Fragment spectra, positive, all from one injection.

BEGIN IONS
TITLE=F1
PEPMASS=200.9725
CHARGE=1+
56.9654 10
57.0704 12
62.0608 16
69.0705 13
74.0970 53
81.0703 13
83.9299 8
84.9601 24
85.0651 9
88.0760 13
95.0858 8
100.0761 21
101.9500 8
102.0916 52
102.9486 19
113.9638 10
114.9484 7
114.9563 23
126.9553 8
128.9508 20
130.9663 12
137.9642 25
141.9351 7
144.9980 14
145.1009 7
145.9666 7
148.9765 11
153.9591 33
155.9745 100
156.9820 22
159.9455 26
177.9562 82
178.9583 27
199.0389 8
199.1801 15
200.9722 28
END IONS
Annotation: Reads as inorganic or metal-containing ion. It comes off at 23.9 min.

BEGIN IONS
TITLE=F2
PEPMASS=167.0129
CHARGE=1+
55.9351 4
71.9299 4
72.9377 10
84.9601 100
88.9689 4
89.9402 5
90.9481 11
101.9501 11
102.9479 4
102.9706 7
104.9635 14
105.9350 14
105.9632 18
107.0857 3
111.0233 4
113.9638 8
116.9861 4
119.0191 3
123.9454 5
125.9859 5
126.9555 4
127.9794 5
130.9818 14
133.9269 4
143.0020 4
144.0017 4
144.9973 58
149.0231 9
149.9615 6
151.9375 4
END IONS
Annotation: Reads as inorganic or metal-containing ion. It comes off at 24.0 min.

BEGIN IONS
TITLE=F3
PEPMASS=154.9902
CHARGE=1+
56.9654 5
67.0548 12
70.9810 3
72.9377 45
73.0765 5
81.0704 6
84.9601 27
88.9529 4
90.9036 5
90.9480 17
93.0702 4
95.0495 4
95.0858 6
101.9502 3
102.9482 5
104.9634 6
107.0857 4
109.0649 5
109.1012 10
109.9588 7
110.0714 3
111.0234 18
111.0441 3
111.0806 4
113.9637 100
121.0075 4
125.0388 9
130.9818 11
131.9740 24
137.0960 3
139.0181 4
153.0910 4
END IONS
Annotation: Probably not a sample metabolite as such: iron adduct ion, FeC4H7N2O+. It comes off at 24.0 min.

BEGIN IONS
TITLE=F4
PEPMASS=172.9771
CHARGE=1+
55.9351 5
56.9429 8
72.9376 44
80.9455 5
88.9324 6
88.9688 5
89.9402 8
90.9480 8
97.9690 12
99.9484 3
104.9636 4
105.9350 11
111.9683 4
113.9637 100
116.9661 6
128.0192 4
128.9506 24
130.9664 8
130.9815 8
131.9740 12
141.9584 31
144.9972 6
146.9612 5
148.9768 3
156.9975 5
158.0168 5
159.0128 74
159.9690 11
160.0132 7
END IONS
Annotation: Reads as inorganic or metal-containing ion. It comes off at 24.0 min.

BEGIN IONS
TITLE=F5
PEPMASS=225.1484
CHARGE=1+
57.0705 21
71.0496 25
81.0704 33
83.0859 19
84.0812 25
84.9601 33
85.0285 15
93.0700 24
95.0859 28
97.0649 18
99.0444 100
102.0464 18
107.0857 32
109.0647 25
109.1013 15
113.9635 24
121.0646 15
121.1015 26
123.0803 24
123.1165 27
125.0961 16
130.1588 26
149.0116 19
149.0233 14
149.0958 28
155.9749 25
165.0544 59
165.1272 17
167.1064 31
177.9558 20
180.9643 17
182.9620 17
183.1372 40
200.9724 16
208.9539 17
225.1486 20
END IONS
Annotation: Neutral losses: C2H2O to 183.1372, C2H4O2 to 165.1272. By mass alone: 165.1272 C11H17O+, 149.0958 C10H13O+, 125.0961 C8H13O+, 123.1165 C9H15+, 123.0803 C8H11O+, 121.1015 C9H13+, 121.0646 C8H9O+, 109.1013 C8H13+, 109.0647 C7H9O+, 107.0857 C8H11+, 99.0444 C5H7O2+, 97.0649 C6H9O+, 95.0859 C7H11+, 93.0700 C7H9+, 85.0285 C4H5O2+, 83.0859 C6H11+, 81.0704 C6H9+, 71.0496 C4H7O+. No confident formula. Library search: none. It comes off at 24.0 min.

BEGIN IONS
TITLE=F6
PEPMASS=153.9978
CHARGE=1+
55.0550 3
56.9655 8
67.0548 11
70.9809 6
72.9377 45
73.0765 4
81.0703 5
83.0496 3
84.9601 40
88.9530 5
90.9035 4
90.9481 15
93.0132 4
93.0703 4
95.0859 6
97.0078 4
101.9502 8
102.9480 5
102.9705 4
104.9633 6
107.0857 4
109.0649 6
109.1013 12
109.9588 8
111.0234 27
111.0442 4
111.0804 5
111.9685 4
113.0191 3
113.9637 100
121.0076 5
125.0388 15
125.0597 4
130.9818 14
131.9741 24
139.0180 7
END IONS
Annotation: No confident formula. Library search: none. It comes off at 24.0 min.

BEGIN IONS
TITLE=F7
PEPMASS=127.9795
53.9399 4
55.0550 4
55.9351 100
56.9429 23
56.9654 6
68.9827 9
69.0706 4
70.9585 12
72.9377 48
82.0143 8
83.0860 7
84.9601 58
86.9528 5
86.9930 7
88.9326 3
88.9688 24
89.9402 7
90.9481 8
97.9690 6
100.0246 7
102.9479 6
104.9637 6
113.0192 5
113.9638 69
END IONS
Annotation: Reads as inorganic or metal-containing ion. It comes off at 24.0 min.

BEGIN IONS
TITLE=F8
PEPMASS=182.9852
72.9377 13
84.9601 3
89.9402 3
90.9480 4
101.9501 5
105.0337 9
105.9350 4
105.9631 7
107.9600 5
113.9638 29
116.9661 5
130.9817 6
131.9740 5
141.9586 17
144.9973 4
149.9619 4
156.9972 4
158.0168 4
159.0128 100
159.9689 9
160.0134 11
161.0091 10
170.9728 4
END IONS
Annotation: Reads as inorganic or metal-containing ion. It comes off at 24.0 min.

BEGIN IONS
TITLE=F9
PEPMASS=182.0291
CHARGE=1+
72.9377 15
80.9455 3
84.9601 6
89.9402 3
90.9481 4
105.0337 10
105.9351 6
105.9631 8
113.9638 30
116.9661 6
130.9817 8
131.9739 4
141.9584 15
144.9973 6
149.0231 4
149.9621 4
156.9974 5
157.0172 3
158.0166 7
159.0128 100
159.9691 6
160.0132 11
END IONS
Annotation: Reads as inorganic or metal-containing ion. A better scan would help confirm this. It comes off at 24.1 min.

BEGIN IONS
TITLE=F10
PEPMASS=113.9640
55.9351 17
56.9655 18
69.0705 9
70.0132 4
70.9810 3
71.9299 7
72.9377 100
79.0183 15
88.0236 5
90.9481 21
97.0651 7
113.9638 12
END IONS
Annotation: Probably not a sample metabolite as such: iron adduct ion, FeC2H4NO+. It comes off at 24.1 min.

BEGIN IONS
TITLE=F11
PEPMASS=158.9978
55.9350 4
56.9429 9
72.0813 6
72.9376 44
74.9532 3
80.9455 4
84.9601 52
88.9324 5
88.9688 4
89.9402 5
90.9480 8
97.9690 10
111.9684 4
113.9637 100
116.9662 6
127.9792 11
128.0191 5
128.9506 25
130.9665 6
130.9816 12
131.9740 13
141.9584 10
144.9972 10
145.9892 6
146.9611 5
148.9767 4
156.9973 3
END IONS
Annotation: Reads as inorganic or metal-containing ion. It comes off at 24.1 min.

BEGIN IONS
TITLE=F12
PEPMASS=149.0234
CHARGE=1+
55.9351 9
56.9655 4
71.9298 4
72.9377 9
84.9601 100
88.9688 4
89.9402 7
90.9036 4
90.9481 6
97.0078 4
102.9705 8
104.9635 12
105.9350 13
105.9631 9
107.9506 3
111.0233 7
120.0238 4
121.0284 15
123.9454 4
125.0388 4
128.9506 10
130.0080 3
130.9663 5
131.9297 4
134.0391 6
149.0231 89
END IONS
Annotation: Ion formula C8H5O3+; adduct and structure open. May be an in-source fragment. Some main peaks are unassigned, so the spectrum may be mixed. It comes off at 24.1 min.

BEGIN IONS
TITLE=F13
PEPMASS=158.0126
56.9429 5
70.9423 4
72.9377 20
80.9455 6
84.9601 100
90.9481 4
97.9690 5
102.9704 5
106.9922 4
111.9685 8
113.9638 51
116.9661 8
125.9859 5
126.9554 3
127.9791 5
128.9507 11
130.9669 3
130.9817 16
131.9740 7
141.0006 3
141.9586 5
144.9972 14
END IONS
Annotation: Reads as inorganic or metal-containing ion. It comes off at 24.1 min.

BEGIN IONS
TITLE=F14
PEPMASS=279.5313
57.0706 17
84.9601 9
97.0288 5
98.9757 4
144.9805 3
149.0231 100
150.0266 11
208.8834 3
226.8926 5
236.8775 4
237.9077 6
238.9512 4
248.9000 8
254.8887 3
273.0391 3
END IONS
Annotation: No confident formula. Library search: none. It comes off at 24.1 min.

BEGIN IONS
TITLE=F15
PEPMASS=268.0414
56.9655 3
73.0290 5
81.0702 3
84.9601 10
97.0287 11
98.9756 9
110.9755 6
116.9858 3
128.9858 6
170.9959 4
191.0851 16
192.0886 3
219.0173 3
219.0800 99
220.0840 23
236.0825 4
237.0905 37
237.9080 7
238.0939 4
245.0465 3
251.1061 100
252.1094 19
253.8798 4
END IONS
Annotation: Probably not a sample metabolite as such: calcium adduct ion, CaC11H15NO2Cl+. It comes off at 24.1 min.

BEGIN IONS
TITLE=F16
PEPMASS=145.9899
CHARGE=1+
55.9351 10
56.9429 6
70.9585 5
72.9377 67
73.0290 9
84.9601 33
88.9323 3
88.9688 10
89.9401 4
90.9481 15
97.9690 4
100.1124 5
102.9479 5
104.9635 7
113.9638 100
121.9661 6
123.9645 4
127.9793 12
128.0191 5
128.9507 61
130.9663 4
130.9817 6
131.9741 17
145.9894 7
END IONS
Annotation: Reads as inorganic or metal-containing ion. It comes off at 24.1 min.

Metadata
Organism or sample type: Nelumbo nucifera
Acquired on: Q Exactive
Study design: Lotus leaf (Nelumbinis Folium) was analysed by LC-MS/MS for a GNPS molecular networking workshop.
Method: Q Exactive
Material: leaf
Data set: Workshop molecular network
